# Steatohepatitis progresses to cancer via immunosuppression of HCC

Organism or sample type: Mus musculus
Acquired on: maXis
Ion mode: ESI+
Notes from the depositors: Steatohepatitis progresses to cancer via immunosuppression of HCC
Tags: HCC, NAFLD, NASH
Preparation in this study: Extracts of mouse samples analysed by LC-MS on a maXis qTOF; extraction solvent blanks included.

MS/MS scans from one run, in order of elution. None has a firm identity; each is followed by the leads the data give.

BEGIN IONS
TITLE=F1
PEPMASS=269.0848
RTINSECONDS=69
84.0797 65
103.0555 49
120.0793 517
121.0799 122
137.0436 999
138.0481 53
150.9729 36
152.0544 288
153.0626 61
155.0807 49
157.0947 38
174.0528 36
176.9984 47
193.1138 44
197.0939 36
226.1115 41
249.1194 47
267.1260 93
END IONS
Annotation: [M+H]+ of C10H12N4O5; a weak lead is Inosine, O=c1nc[nH]c2c1ncn2C1OC(CO)C(O)C1O or something close to it. This scan alone may not settle the call. (p = 0.56).
Peak assignments: 84.0797: C5H10N+ | 120.0793: C8H10N+ | 152.0544: C4H10NO5+ | 155.0807: C7H11N2O2+
Chance of each structure for C10H12N4O5 [M+H]+: Inosine, O=c1nc[nH]c2c1ncn2C1OC(CO)C(O)C1O (41%) | Allopurinol riboside, OCC1OC(n2ncc3c(O)ncnc32)C(O)C1O (13%) | 2-(hydroxymethyl)-5-(7H-purin-6-yloxy)oxolane-3,4-diol, OCC1OC(Oc2ncnc3nc[nH]c23)C(O)C1O (3%) | something else (43%)

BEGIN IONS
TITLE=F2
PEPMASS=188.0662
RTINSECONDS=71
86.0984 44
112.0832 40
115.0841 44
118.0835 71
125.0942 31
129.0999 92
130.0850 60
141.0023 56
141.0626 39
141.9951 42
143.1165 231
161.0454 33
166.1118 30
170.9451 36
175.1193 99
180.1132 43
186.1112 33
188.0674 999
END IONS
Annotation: No formula scored well. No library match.

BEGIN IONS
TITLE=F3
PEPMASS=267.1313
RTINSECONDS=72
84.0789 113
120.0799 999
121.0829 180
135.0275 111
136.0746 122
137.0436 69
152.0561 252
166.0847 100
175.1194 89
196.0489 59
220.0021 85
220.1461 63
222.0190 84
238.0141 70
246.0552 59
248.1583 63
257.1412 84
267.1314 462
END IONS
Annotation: Likely formula C13H18N2O4 ([M+H]+, ion C13H19N2O4+). This scan alone may not settle the call. (p = 0.76).
Peak assignments: 84.0789: C5H10N+ | 120.0799: C8H10N+ | 136.0746: C8H10NO+ | 166.0847: C9H12NO2+ | 267.1314: C13H19N2O4+ (precursor)

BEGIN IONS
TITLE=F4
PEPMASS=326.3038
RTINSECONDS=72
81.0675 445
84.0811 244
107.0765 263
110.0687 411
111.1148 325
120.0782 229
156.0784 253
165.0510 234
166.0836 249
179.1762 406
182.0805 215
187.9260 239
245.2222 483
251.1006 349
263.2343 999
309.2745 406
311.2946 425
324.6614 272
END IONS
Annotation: The ion is C20H40NO2+.

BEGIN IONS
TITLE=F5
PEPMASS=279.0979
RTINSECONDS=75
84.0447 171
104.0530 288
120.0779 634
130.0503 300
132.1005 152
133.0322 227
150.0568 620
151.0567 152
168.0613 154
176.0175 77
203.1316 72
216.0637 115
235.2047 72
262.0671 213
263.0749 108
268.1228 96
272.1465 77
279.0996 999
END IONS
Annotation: Tentatively gamma-Glutamylmethionine, CSCCC(NC(=O)CCC(N)C(=O)O)C(=O)O (C10H18N2O5S, [M+H]+). Likely class: Carboxylic acids and derivatives. (p = 0.59).
Peak assignments: 84.0447: C4H6NO+ | 104.0530: C4H10NS+ | 132.1005: C6H14NO2+ | 150.0568: C5H12NO2S+ | 151.0567: C9H11S+ | 279.0996: C10H19N2O5S+ (precursor)
Chance of each structure for C10H18N2O5S [M+H]+: gamma-Glutamylmethionine, CSCCC(NC(=O)CCC(N)C(=O)O)C(=O)O (59%) | something else (41%)

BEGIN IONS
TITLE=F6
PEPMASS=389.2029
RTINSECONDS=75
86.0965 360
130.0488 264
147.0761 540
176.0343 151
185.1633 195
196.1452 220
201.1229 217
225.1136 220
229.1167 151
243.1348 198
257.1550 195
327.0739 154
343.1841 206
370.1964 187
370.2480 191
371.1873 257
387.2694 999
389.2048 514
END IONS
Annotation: Small ions: 130.0488 C5H8NO3+, 86.0965 C5H12N+. No formula scored well. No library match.

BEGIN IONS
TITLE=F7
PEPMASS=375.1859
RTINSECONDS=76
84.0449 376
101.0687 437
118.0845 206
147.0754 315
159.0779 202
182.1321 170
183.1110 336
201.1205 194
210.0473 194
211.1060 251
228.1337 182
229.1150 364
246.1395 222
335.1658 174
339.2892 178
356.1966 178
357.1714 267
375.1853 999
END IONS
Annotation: Best ion formula, uncertain: C15H27N4O7+. The call may need more than this one scan. (p = 0.55).
Peak assignments: 84.0449: C4H6NO+ | 101.0687: C4H9N2O+ | 118.0845: C5H12NO2+ | 147.0754: C5H11N2O3+ | 159.0779: C11H11O+ | 183.1110: C9H15N2O2+ | 201.1205: C9H17N2O3+ | 211.1060: C10H15N2O3+ | 229.1150: C10H17N2O4+ | 357.1714: C15H25N4O6+ (H2O lost) | 375.1853: C15H27N4O7+ (precursor)

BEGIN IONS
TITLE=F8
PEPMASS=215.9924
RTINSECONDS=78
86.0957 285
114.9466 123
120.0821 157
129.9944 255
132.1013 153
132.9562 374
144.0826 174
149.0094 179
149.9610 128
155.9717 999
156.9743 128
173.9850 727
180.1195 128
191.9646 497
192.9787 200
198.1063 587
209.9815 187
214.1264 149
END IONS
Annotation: Reads as inorganic or metal-containing ion. This scan alone may not settle the call. (p = 0.75)

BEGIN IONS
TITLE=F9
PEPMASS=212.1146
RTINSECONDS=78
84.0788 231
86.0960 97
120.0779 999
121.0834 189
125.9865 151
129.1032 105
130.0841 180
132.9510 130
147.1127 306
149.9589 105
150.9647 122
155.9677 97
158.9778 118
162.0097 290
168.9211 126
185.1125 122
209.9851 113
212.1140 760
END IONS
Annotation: Small ions: 86.0960 C5H12N+, 84.0788 C5H10N+. No formula scored well. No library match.

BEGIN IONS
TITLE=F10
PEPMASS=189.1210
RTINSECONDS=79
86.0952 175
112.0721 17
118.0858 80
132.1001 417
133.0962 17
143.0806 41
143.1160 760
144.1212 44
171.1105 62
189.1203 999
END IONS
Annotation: Likely formula C8H16N2O3 ([M+H]+, ion C8H17N2O3+). Likely class: Carboxylic acids and derivatives. (p = 0.87).
Peak assignments: 86.0952: C5H12N+ | 118.0858: C5H12NO2+ (C3H5NO lost) | 132.1001: C6H14NO2+ (C2H3NO lost) | 143.0806: C6H11N2O2+ (C2H6O lost) | 143.1160: C7H15N2O+ (CH2O2 lost) | 171.1105: C8H15N2O2+ (H2O lost) | 189.1203: C8H17N2O3+ (precursor)
Chance of each structure for C8H16N2O3 [M+H]+: Gly-Ile, CCC(C)C(NC(=O)CN)C(=O)O (14%) | Gly-Leu, CC(C)CC(NC(=O)CN)C(=O)O (7%) | something else (79%)

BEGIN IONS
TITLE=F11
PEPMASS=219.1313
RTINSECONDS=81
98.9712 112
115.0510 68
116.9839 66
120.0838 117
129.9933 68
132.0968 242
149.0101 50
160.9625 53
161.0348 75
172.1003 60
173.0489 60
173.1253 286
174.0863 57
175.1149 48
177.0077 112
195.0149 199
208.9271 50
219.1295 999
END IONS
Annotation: The ion is C9H19N2O4+. This scan alone may not settle the call.

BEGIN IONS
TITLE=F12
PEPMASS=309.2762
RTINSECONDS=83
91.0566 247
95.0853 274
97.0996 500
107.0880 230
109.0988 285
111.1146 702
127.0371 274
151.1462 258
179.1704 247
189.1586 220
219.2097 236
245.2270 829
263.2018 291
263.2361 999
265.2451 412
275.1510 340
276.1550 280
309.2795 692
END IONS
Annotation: Small ions: 111.1146 C8H15+, 97.0996 C7H13+, 95.0853 C7H11+. No formula scored well. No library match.

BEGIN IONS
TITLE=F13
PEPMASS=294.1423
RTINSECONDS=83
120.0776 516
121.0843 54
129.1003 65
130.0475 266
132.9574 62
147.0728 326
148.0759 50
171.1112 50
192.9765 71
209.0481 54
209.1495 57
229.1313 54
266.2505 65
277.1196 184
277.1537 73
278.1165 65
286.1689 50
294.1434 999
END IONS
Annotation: [M+H]+ of C14H19N3O4; a weak lead is Phe-Gln, NC(=O)CCC(NC(=O)C(N)Cc1ccccc1)C(=O)O or something close to it. Likely class: Carboxylic acids and derivatives. (p = 0.58).
Peak assignments: 121.0843: C5H13O3+ | 129.1003: C6H13N2O+ | 130.0475: C5H8NO3+ | 171.1112: C8H15N2O2+ | 294.1434: C14H20N3O4+ (precursor)
Chance of each structure for C14H19N3O4 [M+H]+: Phe-Gln, NC(=O)CCC(NC(=O)C(N)Cc1ccccc1)C(=O)O (37%) | CC(C)(C(=O)NC(CCC(N)=O)C(=O)O)c1ccncc1 (in silico) (4%) | something else (59%)

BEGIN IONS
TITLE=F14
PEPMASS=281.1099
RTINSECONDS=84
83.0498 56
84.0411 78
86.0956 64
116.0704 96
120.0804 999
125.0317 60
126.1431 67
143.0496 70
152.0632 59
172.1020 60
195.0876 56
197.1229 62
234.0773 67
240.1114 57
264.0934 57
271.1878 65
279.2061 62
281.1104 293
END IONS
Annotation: Best ion formula, uncertain: C13H17N2O5+. This scan alone may not settle the call. (p = 0.73).
Peak assignments: 83.0498: C5H7O+ | 86.0956: C5H12N+ | 116.0704: C5H10NO2+ | 120.0804: C8H10N+ | 125.0317: C5H5N2O2+ | 281.1104: C13H17N2O5+ (precursor)
Chance of each structure for C13H16N2O5 [M+H]+: H-phe-asp-oh, NC(Cc1ccccc1)C(=O)NC(CC(=O)O)C(=O)O (28%) | Asp-Phe, NC(CC(=O)O)C(=O)NC(Cc1ccccc1)C(=O)O (5%) | something else (67%)

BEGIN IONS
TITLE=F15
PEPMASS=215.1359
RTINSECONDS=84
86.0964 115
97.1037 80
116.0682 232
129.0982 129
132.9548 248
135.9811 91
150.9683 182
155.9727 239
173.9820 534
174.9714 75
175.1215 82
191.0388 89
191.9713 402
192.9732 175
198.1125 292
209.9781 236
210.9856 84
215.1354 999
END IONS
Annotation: Best ion formula, uncertain: C10H19N2O3+. This scan alone may not settle the call. Some main peaks are unassigned, so the spectrum may be mixed.
